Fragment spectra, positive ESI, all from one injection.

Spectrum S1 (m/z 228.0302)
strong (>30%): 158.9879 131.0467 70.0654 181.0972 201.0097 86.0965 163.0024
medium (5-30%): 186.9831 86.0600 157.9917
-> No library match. Formula: undetermined. RT = 1.9 min

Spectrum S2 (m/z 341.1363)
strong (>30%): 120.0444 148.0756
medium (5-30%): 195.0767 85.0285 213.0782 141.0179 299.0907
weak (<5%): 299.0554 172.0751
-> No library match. Formula candidates: C12H25N2O7S+, score 0.18. Small ions: 85.0285 C4H5O2+. RT = 2.0 min

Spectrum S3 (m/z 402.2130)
strong (>30%): 202.1072 [C9H16NO4+] 209.0809 [C11H13O4+] 149.0597 [C9H9O2+] 402.2125 [precursor] 123.1169 [C9H15+]
medium (5-30%): 61.0401 191.0701 [C11H11O3+] 145.0495 [C6H9O4+] 86.0966 [C5H12N+] 114.0662
-> Tentative composition C19H32NO8+. A better scan would help confirm this. Confidence 0.55. RT = 2.0 min.
Structure candidates for C19H31NO8 [M+H]+, most likely first: CC1(C)CC(OC(=O)CCC(=O)O)CC(C)(C)N1CCOC(=O)CCC(=O)O (in silico) 0.12; not listed 0.88

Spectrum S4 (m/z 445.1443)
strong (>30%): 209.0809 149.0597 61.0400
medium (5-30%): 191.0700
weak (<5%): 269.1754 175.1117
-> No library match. Formula candidates: C18H25N2O11+, score 0.84. Top candidate: [M+H]+ of C18H24N2O11. Under C18H25N2O11+: peaks explained: 269.1754 C15H25O4+, 209.0809 C11H13O4+, 191.0700 C11H11O3+, 175.1117 C12H15O+, 149.0597 C9H9O2+. RT = 2.0 min

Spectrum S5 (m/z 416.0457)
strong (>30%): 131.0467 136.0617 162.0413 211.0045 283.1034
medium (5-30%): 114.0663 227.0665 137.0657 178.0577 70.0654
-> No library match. Formula: undetermined. Small ions: 136.0617 C5H6N5+, 114.0663 C4H8N3O+, 70.0654 C4H8N+. RT = 2.0 min

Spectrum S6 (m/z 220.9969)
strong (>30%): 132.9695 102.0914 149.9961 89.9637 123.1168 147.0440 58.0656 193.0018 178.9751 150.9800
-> Likely iron adduct ion: FeC3H9N4O4+. Confidence 0.94. RT = 2.0 min

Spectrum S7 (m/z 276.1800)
strong (>30%): 85.0285 [C4H5O2+] 276.1807 [precursor] 120.0808 [C8H10N+]
medium (5-30%): 231.1130 60.0811 [C3H10N+] 130.0860 [C6H12NO2+] 84.0809 [C5H10N+] 172.0974 [C8H14NO3+] 61.0400 84.0444 [C4H6NO+]
-> Tentative composition C13H26NO5+. Confidence 0.63. RT = 2.0 min

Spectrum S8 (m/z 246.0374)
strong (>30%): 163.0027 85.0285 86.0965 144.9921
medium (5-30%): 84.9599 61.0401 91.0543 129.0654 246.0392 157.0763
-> Likely calcium adduct ion: CaC4H13N3O5Na+. Confidence 0.50. RT = 2.0 min

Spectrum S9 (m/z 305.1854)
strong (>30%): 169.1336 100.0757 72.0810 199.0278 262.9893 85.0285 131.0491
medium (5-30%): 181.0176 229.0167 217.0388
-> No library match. Formula candidates: C17H25N2O3+, score 0.27. Small ions: 169.1336 C9H17N2O+, 100.0757 C5H10NO+, 85.0285 C4H5O2+, 72.0810 C4H10N+. RT = 2.0 min

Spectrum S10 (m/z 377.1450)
strong (>30%): 188.0706 [C11H10NO2+] 159.0917 [C10H11N2+] 114.0662 [C4H8N3O+] 205.0973 [C11H13N2O2+]
medium (5-30%): 146.0598 [C9H8NO+] 313.1296 [C16H17N4O3+ loss of CH2O2 + H2O] 145.0607 [C5H9N2O3+] 130.0652 [C9H8N+] 165.0914 [C10H13O2+] 183.1015 [C10H15O3+]
-> Likely NC(CC(=O)O)C(=O)NCC(=O)NC(Cc1c[nH]c2ccccc12)C(=O)O or a close isomer (C17H20N4O6, [M+H]+). Confidence 0.74. RT = 2.0 min.
Structure candidates for C17H20N4O6 [M+H]+, most likely first: NC(CC(=O)O)C(=O)NCC(=O)NC(Cc1c[nH]c2ccccc12)C(=O)O 0.74; NCC(=O)NC(CC(=O)O)C(=O)NC(Cc1c[nH]c2ccccc12)C(=O)O 0.03; not listed 0.23

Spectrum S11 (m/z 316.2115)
strong (>30%): 102.0913 [C5H12NO+] 316.2123 [precursor]
medium (5-30%): 85.0285 [C4H5O2+] 123.1168 [C9H15+] 137.0597 [C8H9O2+] 81.0700 [C6H9+] 60.0812 [C3H10N+] 211.0962 109.0648 [C7H9O+]
weak (<5%): 62.0604 [C2H8NO+]
-> Likely formula C16H29NO5 ([M+H]+, ion C16H30NO5+). Confidence 0.84. RT = 2.0 min.
Structure candidates for C16H29NO5 [M+H]+, most likely first: CC1(C)CC(OC(=O)CCCC(=O)O)CC(C)(C)N1CCO (in silico) 0.05; COC(=O)CCC(=O)OCCN1C(C)(C)CC(O)CC1(C)C 0.03; COC(=O)CCC(=O)OC1CC(C)(C)N(CCO)C(C)(C)C1 (in silico) 0.03; not listed 0.89

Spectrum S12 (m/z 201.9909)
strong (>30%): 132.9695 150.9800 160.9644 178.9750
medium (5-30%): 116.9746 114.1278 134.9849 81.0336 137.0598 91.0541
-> Reads as inorganic or metal-containing ion. Confidence 0.80. RT = 2.0 min

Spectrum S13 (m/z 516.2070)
strong (>30%): 340.1754 [C17H26NO6+] 85.0285 [C4H5O2+] 137.0595 [C8H9O2+]
medium (5-30%): 179.0699 [C10H11O3+] 339.0833 281.1014 [C14H17O6+] 285.3322 315.1612 305.0101 409.7936
-> Likely formula C23H33NO12 ([M+H]+, ion C23H34NO12+). Confidence 0.78. RT = 2.0 min.
Structure candidates for C23H33NO12 [M+H]+, most likely first: COc1cc(CCC(=O)OC(CC(=O)[O-])C[N+](C)(C)C)ccc1OC1OC(C(=O)O)C(O)C(O)C1O (in silico) 0.15; not listed 0.85

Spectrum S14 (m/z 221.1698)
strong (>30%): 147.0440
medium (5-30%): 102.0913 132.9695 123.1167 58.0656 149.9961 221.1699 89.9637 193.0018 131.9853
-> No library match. Formula: undetermined. Small ions: 102.0913 C5H12NO+, 58.0656 C3H8N+. RT = 2.0 min

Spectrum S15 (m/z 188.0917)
strong (>30%): 123.0805 188.0919 [precursor] 147.0252 114.0550 [C5H8NO2+ loss of C3H6O2] 146.0812 [C6H12NO3+ loss of C2H2O] 128.0705 [C6H10NO2+ loss of C2H4O2] 95.0857 [C7H11+ loss of CH3NO4] 81.0701 [C6H9+]
medium (5-30%): 170.0812 [C8H12NO3+ loss of H2O] 100.0757 [C5H10NO+ loss of C3H4O3]
-> Likely formula C8H13NO4 ([M+H]+, ion C8H14NO4+). Confidence 0.82. RT = 2.0 min

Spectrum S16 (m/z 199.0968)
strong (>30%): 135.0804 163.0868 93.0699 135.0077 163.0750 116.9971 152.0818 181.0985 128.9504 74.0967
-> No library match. Formula: undetermined. Mass differences fit 2 H2O to 163.0750, CH2O2 + H2O to 135.0804. Small ions: 152.0818 C7H10N3O+, 135.0804 C9H11O+, 93.0699 C7H9+. RT = 2.0 min

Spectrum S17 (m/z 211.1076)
strong (>30%): 211.1077 [precursor]
medium (5-30%): 70.0654 [C4H8N+] 86.0601 [C4H8NO+] 114.0549 [C5H8NO2+ loss of C5H7NO]
weak (<5%): 98.0600 [C5H8NO+] 168.9461 194.0930 164.0819 150.9357
-> Tentatively Cyclic-Pro-hyp, O=C1C2CC(O)CN2C(=O)C2CCCN12 or a related isomer (C10H14N2O3, [M+H]+). Likely class: Carboxylic acids and derivatives. Confidence 0.61. RT = 2.0 min.
Structure candidates for C10H14N2O3 [M+H]+, most likely first: Cyclic-Pro-hyp, O=C1C2CC(O)CN2C(=O)C2CCCN12 0.61; not listed 0.39

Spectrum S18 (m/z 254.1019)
strong (>30%): 166.0864 [C9H12NO2+ loss of C3H4O3] 177.0294 152.9738
medium (5-30%): 238.1070 194.9955 159.0187 81.0336 [C5H5O+] 105.0332 [C7H5O+] 170.9844 194.0809 [C10H12NO3+ loss of C2H4O2]
-> Likely formula C12H15NO5 ([M+H]+, ion C12H16NO5+). Confidence 0.83. RT = 2.0 min.
Structure candidates for C12H15NO5 [M+H]+, most likely first: N-Acetylvanilalanine, COc1cc(CC(NC(C)=O)C(=O)O)ccc1O 0.38; 2-acetamido-3-(3-hydroxy-4-methoxyphenyl)propanoic acid, COc1ccc(CC(NC(C)=O)C(=O)O)cc1O 0.06; 2-acetamido-3-(2-hydroxy-5-methoxyphenyl)propanoic acid, COc1ccc(O)c(CC(NC(C)=O)C(=O)O)c1 0.05; not listed 0.51

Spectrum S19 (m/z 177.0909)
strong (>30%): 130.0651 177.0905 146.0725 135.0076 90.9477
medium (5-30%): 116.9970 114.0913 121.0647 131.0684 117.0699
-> Tentative composition C11H13O2+. Much of the strong signal is not assigned to this ion. RT = 2.0 min

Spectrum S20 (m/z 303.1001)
strong (>30%): 172.0426 [C7H10NO2S+] 215.0850 [C9H15N2O2S+ loss of C3H4O3] 197.0742 [C9H13N2OS+] 85.0285 [C4H5O2+]
medium (5-30%): 261.0899 [C10H17N2O4S+ loss of C2H2O] 257.0951 [C11H17N2O3S+ loss of CH2O2] 130.0499 [C5H8NO3+] 198.0583 [C9H12NO2S+] 84.0445 [C4H6NO+] 244.0634 [C10H14NO4S+ loss of C2H5NO]
-> Likely formula C12H18N2O5S ([M+H]+, ion C12H19N2O5S+). Likely class: Carboxylic acids and derivatives. Confidence 0.88. RT = 2.1 min

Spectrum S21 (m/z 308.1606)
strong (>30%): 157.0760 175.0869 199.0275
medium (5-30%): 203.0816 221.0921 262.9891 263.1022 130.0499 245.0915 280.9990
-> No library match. Formula: undetermined. Mass differences fit C2H7N to 263.1022. Small ions: 157.0760 C10H9N2+, 130.0499 C5H8NO3+. RT = 2.1 min

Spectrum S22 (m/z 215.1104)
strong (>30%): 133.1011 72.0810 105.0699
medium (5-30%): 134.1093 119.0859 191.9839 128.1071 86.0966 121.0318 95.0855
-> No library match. Formula: undetermined. Small ions: 95.0855 C7H11+. RT = 2.1 min

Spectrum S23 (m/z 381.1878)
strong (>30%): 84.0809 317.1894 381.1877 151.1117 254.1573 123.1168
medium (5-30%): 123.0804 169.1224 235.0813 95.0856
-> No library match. Formula candidates: C16H33N2O4S2+, score 0.19. Small ions: 169.1224 C10H17O2+, 151.1117 C10H15O+, 123.1168 C9H15+, 123.0804 C8H11O+, 95.0856 C7H11+, 84.0809 C5H10N+. RT = 2.1 min

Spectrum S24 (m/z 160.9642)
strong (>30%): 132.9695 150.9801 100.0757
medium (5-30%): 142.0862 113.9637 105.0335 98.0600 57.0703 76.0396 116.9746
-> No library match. Formula: undetermined. Mass differences fit CO to 132.9695, CO2 to 116.9746. RT = 2.1 min

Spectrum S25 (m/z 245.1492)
strong (>30%): 130.0499 [C5H8NO3+] 129.0658 [C5H9N2O2+] 147.0764 [C5H11N2O3+ loss of C6H10O]
medium (5-30%): 84.0445 [C4H6NO+] 163.0027 81.0700 [C6H9+] 116.1070 [C6H14NO+] 83.0604 [C4H7N2+] 157.0761 [C10H9N2+ loss of CH12O4] 86.0965 [C5H12N+]
-> [M+H]+ of C11H20N2O4; best candidate, uncertain: isocaproylglutamine, CC(C)CCC(=O)NC(CCC(N)=O)C(=O)O. Likely class: Carboxylic acids and derivatives. Confidence 0.62. RT = 2.1 min.
Structure candidates for C11H20N2O4 [M+H]+, most likely first: isocaproylglutamine, CC(C)CCC(=O)NC(CCC(N)=O)C(=O)O 0.62; hexanoylglutamine, CCCCCC(=O)NC(CCC(N)=O)C(=O)O 0.17; not listed 0.21

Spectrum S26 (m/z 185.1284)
strong (>30%): 126.0913 [C7H12NO+ loss of C2H5NO]
medium (5-30%): 84.9598 125.1073 [C7H13N2+ loss of C2H4O2] 185.1285 [precursor] 163.0026 143.1179 [C7H15N2O+ loss of C2H2O] 135.0077 98.0601 [C5H8NO+ loss of C4H9NO] 116.9971 100.0757 [C5H10NO+ loss of C4H7NO]
-> Likely formula C9H16N2O2 ([M+H]+, ion C9H17N2O2+). Confidence 0.76. RT = 2.1 min.
Structure candidates for C9H16N2O2 [M+H]+, most likely first: N-[3-(2-oxopyrrolidin-1-yl)propyl]acetamide, CC(=O)NCCCN1CCCC1=O 0.46; not listed 0.54

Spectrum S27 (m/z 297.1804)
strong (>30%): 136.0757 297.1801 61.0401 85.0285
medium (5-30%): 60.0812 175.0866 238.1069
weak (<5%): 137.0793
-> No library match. Formula candidates: C15H25N2O4+, score 0.60. Top candidate: [M+H]+ of C15H24N2O4. Under C15H25N2O4+: assigned ions: 238.1069 C12H16NO4+, 136.0757 C8H10NO+, 85.0285 C4H5O2+, 60.0812 C3H10N+. RT = 2.1 min

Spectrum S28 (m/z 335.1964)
strong (>30%): 169.1335 [C9H17N2O+] 100.0756 [C5H10NO+]
medium (5-30%): 188.0707 [C11H10NO2+] 170.1371
-> Likely formula C18H26N2O4 ([M+H]+, ion C18H27N2O4+). Confidence 0.76. RT = 2.1 min

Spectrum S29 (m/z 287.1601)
strong (>30%): 99.0804 [C6H11O+] 130.0499 [C5H8NO3+] 81.0700 [C6H9+] 158.1176 [C8H16NO2+] 147.0764 [C5H11N2O3+] 141.0909 [C8H13O2+] 129.0656 [C5H9N2O2+] 95.0855 [C7H11+]
medium (5-30%): 123.0806 [C8H11O+] 84.0445 [C4H6NO+]
-> Likely formula C13H22N2O5 ([M+H]+, ion C13H23N2O5+). Likely class: Carboxylic acids and derivatives. Confidence 0.79. RT = 2.1 min

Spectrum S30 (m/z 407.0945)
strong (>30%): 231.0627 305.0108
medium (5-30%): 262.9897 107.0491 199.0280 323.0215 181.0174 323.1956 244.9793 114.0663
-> Likely formula C17H20O10 ([M+Na]+, ion C17H20NaO10+). RT = 2.1 min

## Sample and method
Source: Homo sapiens
Mass spectrometer: Q Exactive
Preparation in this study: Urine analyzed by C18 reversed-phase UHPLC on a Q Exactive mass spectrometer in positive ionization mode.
Sample metadata: clinical group: type 1 diabetes; method: C18 RP-UHPLC positive mode, Q Exactive; material: urine
Study: SEED Grants - - Urine
